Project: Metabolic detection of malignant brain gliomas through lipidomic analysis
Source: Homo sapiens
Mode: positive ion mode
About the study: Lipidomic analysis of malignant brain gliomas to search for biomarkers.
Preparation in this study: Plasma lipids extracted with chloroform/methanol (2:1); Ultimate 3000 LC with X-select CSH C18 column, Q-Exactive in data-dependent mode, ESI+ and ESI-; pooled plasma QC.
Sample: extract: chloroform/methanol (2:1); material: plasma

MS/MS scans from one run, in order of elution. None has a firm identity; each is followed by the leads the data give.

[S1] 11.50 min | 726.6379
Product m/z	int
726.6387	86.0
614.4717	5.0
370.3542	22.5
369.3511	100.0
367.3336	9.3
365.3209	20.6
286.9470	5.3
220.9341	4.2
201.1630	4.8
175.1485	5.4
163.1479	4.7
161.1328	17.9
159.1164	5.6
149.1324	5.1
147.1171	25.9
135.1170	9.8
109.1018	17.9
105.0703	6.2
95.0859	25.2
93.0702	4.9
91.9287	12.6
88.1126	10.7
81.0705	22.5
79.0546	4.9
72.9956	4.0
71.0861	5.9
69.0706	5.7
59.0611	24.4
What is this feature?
C47H84NO4+; most likely C47H80O4 as [M+NH4]+. No structure assigned. Estimated probability 0.88.
Peaks: 726.6387 C47H84NO4+ (precursor); 369.3511 C27H45+; 365.3209 C27H41+; 201.1630 C15H21+; 175.1485 C13H19+; 163.1479 C12H19+; 161.1328 C12H17+; 159.1164 C12H15+; 149.1324 C11H17+; 147.1171 C11H15+; 135.1170 C10H15+; 109.1018 C8H13+; 105.0703 C8H9+; 95.0859 C7H11+; 93.0702 C7H9+; 81.0705 C6H9+; 79.0546 C6H7+; 71.0861 C5H11+; 69.0706 C5H9+

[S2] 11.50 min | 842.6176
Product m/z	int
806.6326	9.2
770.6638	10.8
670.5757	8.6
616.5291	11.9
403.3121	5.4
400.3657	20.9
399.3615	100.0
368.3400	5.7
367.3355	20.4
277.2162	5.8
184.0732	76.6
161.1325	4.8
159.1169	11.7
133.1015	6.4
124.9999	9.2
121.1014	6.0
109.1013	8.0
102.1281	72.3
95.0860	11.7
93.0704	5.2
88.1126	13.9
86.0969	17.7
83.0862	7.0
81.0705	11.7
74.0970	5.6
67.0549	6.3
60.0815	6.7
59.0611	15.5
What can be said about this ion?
Small ions: 159.1169 C12H15+, 133.1015 C10H13+, 121.1014 C9H13+, 109.1013 C8H13+, 102.1281 C6H16N+, 95.0860 C7H11+, 93.0704 C7H9+, 88.1126 C5H14N+, 86.0969 C5H12N+, 83.0862 C6H11+, 81.0705 C6H9+, 74.0970 C4H12N+, 67.0549 C5H7+, 60.0815 C3H10N+, 59.0611 C2H7N2+.

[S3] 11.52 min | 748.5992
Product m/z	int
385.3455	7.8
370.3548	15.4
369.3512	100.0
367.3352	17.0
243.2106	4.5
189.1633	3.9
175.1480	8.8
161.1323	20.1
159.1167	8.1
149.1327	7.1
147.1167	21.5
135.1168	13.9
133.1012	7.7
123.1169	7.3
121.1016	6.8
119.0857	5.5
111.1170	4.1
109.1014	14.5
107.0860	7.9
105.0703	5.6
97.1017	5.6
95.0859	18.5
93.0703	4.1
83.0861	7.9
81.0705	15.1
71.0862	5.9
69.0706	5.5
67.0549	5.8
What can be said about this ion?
Small ions: 159.1167 C12H15+, 149.1327 C11H17+, 147.1167 C11H15+, 135.1168 C10H15+, 133.1012 C10H13+, 123.1169 C9H15+, 121.1016 C9H13+, 119.0857 C9H11+, 109.1014 C8H13+, 107.0860 C8H11+, 105.0703 C8H9+, 97.1017 C7H13+, 95.0859 C7H11+, 83.0861 C6H11+, 81.0705 C6H9+, 71.0862 C5H11+, 69.0706 C5H9+, 67.0549 C5H7+. Tentative formulas, best first: C52H78NO2+ (score 0.17, explains 95%).

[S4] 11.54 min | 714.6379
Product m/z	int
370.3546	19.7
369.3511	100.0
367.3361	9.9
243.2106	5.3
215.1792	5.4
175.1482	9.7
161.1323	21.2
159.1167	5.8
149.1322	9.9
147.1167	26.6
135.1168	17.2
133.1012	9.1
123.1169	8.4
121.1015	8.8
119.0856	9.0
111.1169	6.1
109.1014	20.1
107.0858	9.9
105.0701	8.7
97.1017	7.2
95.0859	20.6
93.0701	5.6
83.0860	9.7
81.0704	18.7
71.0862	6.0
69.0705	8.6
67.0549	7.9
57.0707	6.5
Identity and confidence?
Tentative composition C46H84NO4+. Estimated probability 0.76.
Peaks: 369.3511 C27H45+; 367.3361 C27H43+; 243.2106 C18H27+; 215.1792 C16H23+; 175.1482 C13H19+; 161.1323 C12H17+; 159.1167 C12H15+; 149.1322 C11H17+; 147.1167 C11H15+; 135.1168 C10H15+; 133.1012 C10H13+; 123.1169 C9H15+; 121.1015 C9H13+; 119.0856 C9H11+; 111.1169 C8H15+; 109.1014 C8H13+; 107.0858 C8H11+; 105.0701 C8H9+; 97.1017 C7H13+; 95.0859 C7H11+; 93.0701 C7H9+; 83.0860 C6H11+; 81.0704 C6H9+; 71.0862 C5H11+; 69.0705 C5H9+; 67.0549 C5H7+; 57.0707 C4H9+

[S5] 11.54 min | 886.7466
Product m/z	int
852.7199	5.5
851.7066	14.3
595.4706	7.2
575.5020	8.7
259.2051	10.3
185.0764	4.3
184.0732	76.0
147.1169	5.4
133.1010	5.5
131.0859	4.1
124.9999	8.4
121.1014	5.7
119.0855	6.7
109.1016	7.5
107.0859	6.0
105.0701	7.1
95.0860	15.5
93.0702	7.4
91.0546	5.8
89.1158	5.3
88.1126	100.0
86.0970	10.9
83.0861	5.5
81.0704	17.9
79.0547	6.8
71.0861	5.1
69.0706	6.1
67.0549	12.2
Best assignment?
Small ions: 147.1169 C11H15+, 133.1010 C10H13+, 121.1014 C9H13+, 119.0855 C9H11+, 109.1016 C8H13+, 107.0859 C8H11+, 105.0701 C8H9+, 95.0860 C7H11+, 93.0702 C7H9+, 91.0546 C7H7+, 88.1126 C5H14N+, 86.0970 C5H12N+, 83.0861 C6H11+, 81.0704 C6H9+, 79.0547 C6H7+, 71.0861 C5H11+, 69.0706 C5H9+, 67.0549 C5H7+.

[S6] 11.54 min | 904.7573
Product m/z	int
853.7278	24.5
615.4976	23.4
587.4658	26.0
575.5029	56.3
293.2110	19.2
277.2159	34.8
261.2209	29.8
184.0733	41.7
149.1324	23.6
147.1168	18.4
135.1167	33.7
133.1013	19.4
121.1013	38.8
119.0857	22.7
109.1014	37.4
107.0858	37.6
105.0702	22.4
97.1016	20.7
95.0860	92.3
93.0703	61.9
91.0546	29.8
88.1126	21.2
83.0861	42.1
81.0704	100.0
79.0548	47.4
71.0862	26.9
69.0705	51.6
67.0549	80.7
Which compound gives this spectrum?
Small ions: 149.1324 C11H17+, 147.1168 C11H15+, 135.1167 C10H15+, 133.1013 C10H13+, 121.1013 C9H13+, 119.0857 C9H11+, 109.1014 C8H13+, 107.0858 C8H11+, 105.0702 C8H9+, 97.1016 C7H13+, 95.0860 C7H11+, 93.0703 C7H9+, 91.0546 C7H7+, 88.1126 C5H14N+, 83.0861 C6H11+, 81.0704 C6H9+, 79.0548 C6H7+, 71.0862 C5H11+, 69.0705 C5H9+, 67.0549 C5H7+.

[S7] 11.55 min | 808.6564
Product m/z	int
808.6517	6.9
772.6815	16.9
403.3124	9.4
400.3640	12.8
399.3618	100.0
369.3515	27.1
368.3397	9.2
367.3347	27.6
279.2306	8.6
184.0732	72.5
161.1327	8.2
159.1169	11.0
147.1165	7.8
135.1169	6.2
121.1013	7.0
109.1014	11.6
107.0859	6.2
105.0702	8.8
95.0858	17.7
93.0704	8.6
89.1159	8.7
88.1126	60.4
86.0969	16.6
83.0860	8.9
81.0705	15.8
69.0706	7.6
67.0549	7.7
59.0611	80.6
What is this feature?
Mass differences fit HCl to 772.6815. Small ions: 161.1327 C12H17+, 159.1169 C12H15+, 135.1169 C10H15+, 121.1013 C9H13+, 109.1014 C8H13+, 107.0859 C8H11+, 105.0702 C8H9+, 95.0858 C7H11+, 93.0704 C7H9+, 88.1126 C5H14N+, 86.0969 C5H12N+, 83.0860 C6H11+, 81.0705 C6H9+, 69.0706 C5H9+, 67.0549 C5H7+, 59.0611 C2H7N2+.

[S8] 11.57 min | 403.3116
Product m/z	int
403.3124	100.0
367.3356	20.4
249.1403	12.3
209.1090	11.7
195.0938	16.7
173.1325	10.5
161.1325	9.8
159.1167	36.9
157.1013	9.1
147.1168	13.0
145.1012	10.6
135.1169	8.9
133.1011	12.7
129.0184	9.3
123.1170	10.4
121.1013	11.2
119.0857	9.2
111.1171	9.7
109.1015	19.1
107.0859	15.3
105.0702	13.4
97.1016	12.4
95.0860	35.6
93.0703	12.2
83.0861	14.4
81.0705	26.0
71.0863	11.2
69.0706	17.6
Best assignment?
Mass differences fit HCl to 367.3356. Small ions: 161.1325 C12H17+, 159.1167 C12H15+, 157.1013 C12H13+, 147.1168 C11H15+, 145.1012 C11H13+, 135.1169 C10H15+, 133.1011 C10H13+, 123.1170 C9H15+, 121.1013 C9H13+, 119.0857 C9H11+, 111.1171 C8H15+, 109.1015 C8H13+, 107.0859 C8H11+, 105.0702 C8H9+, 97.1016 C7H13+, 95.0860 C7H11+, 93.0703 C7H9+, 83.0861 C6H11+, 81.0705 C6H9+, 71.0863 C5H11+, 69.0706 C5H9+. Tentative formulas, best first: C28H39N2+ (score 0.12, explains 89%).

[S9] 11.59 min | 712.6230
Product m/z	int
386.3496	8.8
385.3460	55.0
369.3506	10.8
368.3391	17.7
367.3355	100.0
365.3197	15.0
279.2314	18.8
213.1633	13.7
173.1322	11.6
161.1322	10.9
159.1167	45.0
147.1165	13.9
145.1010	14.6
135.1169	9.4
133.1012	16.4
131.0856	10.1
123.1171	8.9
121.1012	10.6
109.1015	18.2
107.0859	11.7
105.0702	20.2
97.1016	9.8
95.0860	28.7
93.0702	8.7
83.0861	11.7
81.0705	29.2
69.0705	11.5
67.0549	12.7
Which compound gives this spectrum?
C46H82NO4+; most likely C46H78O4 as [M+NH4]+. No structure assigned. Estimated probability 0.84.
Peaks: 385.3460 C27H45O+; 369.3506 C27H45+; 367.3355 C27H43+; 365.3197 C27H41+; 279.2314 C18H31O2+; 213.1633 C16H21+; 173.1322 C13H17+; 161.1322 C12H17+; 159.1167 C12H15+; 147.1165 C11H15+; 145.1010 C11H13+; 135.1169 C10H15+; 133.1012 C10H13+; 131.0856 C10H11+; 123.1171 C9H15+; 121.1012 C9H13+; 109.1015 C8H13+; 107.0859 C8H11+; 105.0702 C8H9+; 97.1016 C7H13+; 95.0860 C7H11+; 93.0702 C7H9+; 83.0861 C6H11+; 81.0705 C6H9+; 69.0705 C5H9+; 67.0549 C5H7+

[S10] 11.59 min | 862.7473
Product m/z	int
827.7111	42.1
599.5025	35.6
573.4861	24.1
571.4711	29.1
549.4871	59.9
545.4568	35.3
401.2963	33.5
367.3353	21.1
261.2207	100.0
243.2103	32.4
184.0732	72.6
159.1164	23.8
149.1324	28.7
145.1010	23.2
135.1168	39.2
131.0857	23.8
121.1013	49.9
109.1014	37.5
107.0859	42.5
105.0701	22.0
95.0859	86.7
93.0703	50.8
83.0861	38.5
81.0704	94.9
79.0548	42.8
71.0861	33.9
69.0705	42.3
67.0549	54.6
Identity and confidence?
Mass differences fit H2O + NH3 to 827.7111. Small ions: 149.1324 C11H17+, 145.1010 C11H13+, 135.1168 C10H15+, 131.0857 C10H11+, 121.1013 C9H13+, 109.1014 C8H13+, 107.0859 C8H11+, 105.0701 C8H9+, 95.0859 C7H11+, 93.0703 C7H9+, 83.0861 C6H11+, 81.0704 C6H9+, 79.0548 C6H7+, 71.0861 C5H11+, 69.0705 C5H9+, 67.0549 C5H7+.

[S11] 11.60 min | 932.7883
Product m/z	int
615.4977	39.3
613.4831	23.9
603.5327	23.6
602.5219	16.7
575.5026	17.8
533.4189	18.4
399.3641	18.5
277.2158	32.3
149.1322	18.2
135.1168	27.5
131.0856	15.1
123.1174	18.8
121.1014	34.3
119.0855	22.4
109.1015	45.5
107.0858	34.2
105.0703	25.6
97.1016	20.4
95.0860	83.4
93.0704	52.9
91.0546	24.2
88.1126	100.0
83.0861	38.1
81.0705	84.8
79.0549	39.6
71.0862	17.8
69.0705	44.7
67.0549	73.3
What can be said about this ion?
Tentative composition C57H106NO8+. Estimated probability 0.78.
Peaks: 615.4977 C39H67O5+; 603.5327 C39H71O4+; 575.5026 C37H67O4+; 533.4189 C33H57O5+; 399.3641 C28H47O+; 277.2158 C18H29O2+; 149.1322 C11H17+; 135.1168 C10H15+; 131.0856 C10H11+; 123.1174 C9H15+; 121.1014 C9H13+; 119.0855 C9H11+; 109.1015 C8H13+; 107.0858 C8H11+; 105.0703 C8H9+; 97.1016 C7H13+; 95.0860 C7H11+; 93.0704 C7H9+; 91.0546 C7H7+; 83.0861 C6H11+; 81.0705 C6H9+; 79.0549 C6H7+; 71.0862 C5H11+; 69.0705 C5H9+; 67.0549 C5H7+

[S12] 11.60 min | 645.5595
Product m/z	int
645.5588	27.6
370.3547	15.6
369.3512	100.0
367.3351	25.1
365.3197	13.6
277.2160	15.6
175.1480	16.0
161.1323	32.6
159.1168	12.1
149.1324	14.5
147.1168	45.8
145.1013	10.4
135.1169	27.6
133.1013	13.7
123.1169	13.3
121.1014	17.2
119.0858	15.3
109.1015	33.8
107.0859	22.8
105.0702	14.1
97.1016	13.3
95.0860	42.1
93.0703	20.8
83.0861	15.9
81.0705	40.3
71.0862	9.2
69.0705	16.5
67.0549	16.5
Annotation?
Probably CE 18:4, C45H72O2, as [M+H]+. Estimated probability 0.76.
Peaks: 645.5588 C45H73O2+ (precursor); 369.3512 C27H45+; 367.3351 C27H43+; 365.3197 C27H41+; 277.2160 C18H29O2+; 175.1480 C13H19+; 161.1323 C12H17+; 159.1168 C12H15+; 149.1324 C11H17+; 147.1168 C11H15+; 145.1013 C11H13+; 135.1169 C10H15+; 133.1013 C10H13+; 123.1169 C9H15+; 121.1014 C9H13+; 119.0858 C9H11+; 109.1015 C8H13+; 107.0859 C8H11+; 105.0702 C8H9+; 97.1016 C7H13+; 95.0860 C7H11+; 93.0703 C7H9+; 83.0861 C6H11+; 81.0705 C6H9+; 71.0862 C5H11+; 69.0705 C5H9+; 67.0549 C5H7+

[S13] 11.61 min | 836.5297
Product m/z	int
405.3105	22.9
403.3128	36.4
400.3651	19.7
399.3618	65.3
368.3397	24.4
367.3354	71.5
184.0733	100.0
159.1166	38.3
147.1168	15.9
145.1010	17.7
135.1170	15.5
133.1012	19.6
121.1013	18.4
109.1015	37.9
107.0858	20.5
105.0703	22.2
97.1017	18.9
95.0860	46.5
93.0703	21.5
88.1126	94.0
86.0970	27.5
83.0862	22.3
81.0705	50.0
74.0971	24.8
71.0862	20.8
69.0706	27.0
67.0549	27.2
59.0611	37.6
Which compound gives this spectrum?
Small ions: 147.1168 C11H15+, 135.1170 C10H15+, 133.1012 C10H13+, 121.1013 C9H13+, 109.1015 C8H13+, 107.0858 C8H11+, 105.0703 C8H9+, 97.1017 C7H13+, 95.0860 C7H11+, 93.0703 C7H9+, 88.1126 C5H14N+, 86.0970 C5H12N+, 83.0862 C6H11+, 81.0705 C6H9+, 74.0971 C4H12N+, 71.0862 C5H11+, 69.0706 C5H9+, 67.0549 C5H7+, 59.0611 C2H7N2+.

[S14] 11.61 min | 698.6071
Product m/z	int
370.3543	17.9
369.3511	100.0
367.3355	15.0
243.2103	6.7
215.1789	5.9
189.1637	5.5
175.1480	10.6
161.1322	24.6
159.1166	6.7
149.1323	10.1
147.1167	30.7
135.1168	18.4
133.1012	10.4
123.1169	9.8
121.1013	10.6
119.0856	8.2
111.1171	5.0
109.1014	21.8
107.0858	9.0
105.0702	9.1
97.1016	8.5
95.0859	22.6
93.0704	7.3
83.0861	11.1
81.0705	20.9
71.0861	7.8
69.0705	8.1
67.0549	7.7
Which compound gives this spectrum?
C45H80NO4+; most likely C45H76O4 as [M+NH4]+. No structure assigned. Estimated probability 0.80.
Peaks: 369.3511 C27H45+; 367.3355 C27H43+; 243.2103 C18H27+; 215.1789 C16H23+; 189.1637 C14H21+; 175.1480 C13H19+; 161.1322 C12H17+; 159.1166 C12H15+; 149.1323 C11H17+; 147.1167 C11H15+; 135.1168 C10H15+; 133.1012 C10H13+; 123.1169 C9H15+; 121.1013 C9H13+; 119.0856 C9H11+; 111.1171 C8H15+; 109.1014 C8H13+; 107.0858 C8H11+; 105.0702 C8H9+; 97.1016 C7H13+; 95.0859 C7H11+; 93.0704 C7H9+; 83.0861 C6H11+; 81.0705 C6H9+; 71.0861 C5H11+; 69.0705 C5H9+; 67.0549 C5H7+

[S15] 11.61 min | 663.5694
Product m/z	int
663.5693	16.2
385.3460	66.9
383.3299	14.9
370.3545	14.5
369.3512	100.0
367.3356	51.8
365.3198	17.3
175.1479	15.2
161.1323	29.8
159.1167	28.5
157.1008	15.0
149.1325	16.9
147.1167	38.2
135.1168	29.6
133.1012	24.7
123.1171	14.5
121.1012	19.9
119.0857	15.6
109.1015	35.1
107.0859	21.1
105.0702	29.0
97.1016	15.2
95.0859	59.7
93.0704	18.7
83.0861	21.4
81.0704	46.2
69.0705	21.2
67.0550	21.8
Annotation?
C45H75O3+; most likely C45H74O3 as [M+H]+. No structure assigned. Estimated probability 0.81.
Peaks: 663.5693 C45H75O3+ (precursor); 385.3460 C27H45O+; 383.3299 C27H43O+; 369.3512 C27H45+; 367.3356 C27H43+; 365.3198 C27H41+; 175.1479 C13H19+; 161.1323 C12H17+; 159.1167 C12H15+; 157.1008 C12H13+; 149.1325 C11H17+; 147.1167 C11H15+; 135.1168 C10H15+; 133.1012 C10H13+; 123.1171 C9H15+; 121.1012 C9H13+; 119.0857 C9H11+; 109.1015 C8H13+; 107.0859 C8H11+; 105.0702 C8H9+; 97.1016 C7H13+; 95.0859 C7H11+; 93.0704 C7H9+; 83.0861 C6H11+; 81.0704 C6H9+; 69.0705 C5H9+; 67.0550 C5H7+

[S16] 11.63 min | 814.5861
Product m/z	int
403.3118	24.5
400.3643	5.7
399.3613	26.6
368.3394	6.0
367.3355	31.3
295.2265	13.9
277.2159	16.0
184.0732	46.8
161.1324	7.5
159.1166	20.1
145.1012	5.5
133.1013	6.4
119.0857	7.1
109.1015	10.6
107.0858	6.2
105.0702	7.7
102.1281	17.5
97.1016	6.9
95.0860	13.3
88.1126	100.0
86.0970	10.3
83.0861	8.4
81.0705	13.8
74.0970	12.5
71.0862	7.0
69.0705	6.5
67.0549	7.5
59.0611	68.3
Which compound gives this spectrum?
Small ions: 161.1324 C12H17+, 145.1012 C11H13+, 133.1013 C10H13+, 119.0857 C9H11+, 109.1015 C8H13+, 107.0858 C8H11+, 105.0702 C8H9+, 102.1281 C6H16N+, 97.1016 C7H13+, 95.0860 C7H11+, 88.1126 C5H14N+, 86.0970 C5H12N+, 83.0861 C6H11+, 81.0705 C6H9+, 74.0970 C4H12N+, 71.0862 C5H11+, 69.0705 C5H9+, 67.0549 C5H7+, 59.0611 C2H7N2+.

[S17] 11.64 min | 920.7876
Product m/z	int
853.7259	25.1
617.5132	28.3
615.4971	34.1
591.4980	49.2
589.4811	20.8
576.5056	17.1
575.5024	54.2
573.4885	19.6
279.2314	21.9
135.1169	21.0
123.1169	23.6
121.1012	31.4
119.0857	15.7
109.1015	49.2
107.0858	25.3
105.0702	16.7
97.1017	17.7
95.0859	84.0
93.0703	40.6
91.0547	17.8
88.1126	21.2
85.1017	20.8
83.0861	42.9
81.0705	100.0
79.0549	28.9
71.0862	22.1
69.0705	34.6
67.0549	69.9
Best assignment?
Tentative composition C56H106NO8+. Estimated probability 0.86.
Peaks: 853.7259 C55H97O6+ (loss of CH9NO2); 617.5132 C39H69O5+; 591.4980 C37H67O5+; 589.4811 C37H65O5+; 575.5024 C37H67O4+; 573.4885 C37H65O4+; 279.2314 C18H31O2+; 135.1169 C10H15+; 123.1169 C9H15+; 121.1012 C9H13+; 119.0857 C9H11+; 109.1015 C8H13+; 107.0858 C8H11+; 105.0702 C8H9+; 97.1017 C7H13+; 95.0859 C7H11+; 93.0703 C7H9+; 91.0547 C7H7+; 85.1017 C6H13+; 83.0861 C6H11+; 81.0705 C6H9+; 79.0549 C6H7+; 71.0862 C5H11+; 69.0705 C5H9+; 67.0549 C5H7+

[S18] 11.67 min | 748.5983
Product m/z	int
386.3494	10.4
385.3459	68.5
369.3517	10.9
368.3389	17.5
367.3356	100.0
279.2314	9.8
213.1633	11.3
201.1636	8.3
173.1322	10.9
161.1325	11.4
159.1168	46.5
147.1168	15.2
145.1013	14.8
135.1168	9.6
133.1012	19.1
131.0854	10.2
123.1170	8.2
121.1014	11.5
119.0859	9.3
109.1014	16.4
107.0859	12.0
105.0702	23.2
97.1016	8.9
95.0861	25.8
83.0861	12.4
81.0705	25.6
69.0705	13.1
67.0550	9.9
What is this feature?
Small ions: 161.1325 C12H17+, 159.1168 C12H15+, 147.1168 C11H15+, 145.1013 C11H13+, 135.1168 C10H15+, 133.1012 C10H13+, 131.0854 C10H11+, 123.1170 C9H15+, 121.1014 C9H13+, 119.0859 C9H11+, 109.1014 C8H13+, 107.0859 C8H11+, 105.0702 C8H9+, 97.1016 C7H13+, 95.0861 C7H11+, 83.0861 C6H11+, 81.0705 C6H9+, 69.0705 C5H9+, 67.0550 C5H7+.

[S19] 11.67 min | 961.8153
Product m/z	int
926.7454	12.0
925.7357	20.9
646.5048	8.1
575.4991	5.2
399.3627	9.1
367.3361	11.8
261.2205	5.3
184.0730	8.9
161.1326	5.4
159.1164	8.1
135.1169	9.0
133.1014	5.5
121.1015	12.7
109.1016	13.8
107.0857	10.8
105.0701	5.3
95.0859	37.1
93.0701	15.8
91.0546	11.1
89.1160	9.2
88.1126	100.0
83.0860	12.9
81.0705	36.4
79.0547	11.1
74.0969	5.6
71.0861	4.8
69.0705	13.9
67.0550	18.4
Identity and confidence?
Tentative composition C58H109N2O8+. This ion alone may not settle the call. Estimated probability 0.81.
Peaks: 646.5048 C39H68NO6+; 575.4991 C32H67N2O6+; 399.3627 C28H47O+; 367.3361 C27H43+; 261.2205 C18H29O+; 161.1326 C12H17+; 159.1164 C12H15+; 135.1169 C10H15+; 133.1014 C10H13+; 121.1015 C9H13+; 109.1016 C8H13+; 107.0857 C8H11+; 105.0701 C8H9+; 95.0859 C7H11+; 93.0701 C7H9+; 91.0546 C7H7+; 88.1126 C5H14N+; 83.0860 C6H11+; 81.0705 C6H9+; 79.0547 C6H7+; 74.0969 C4H12N+; 71.0861 C5H11+; 69.0705 C5H9+; 67.0550 C5H7+
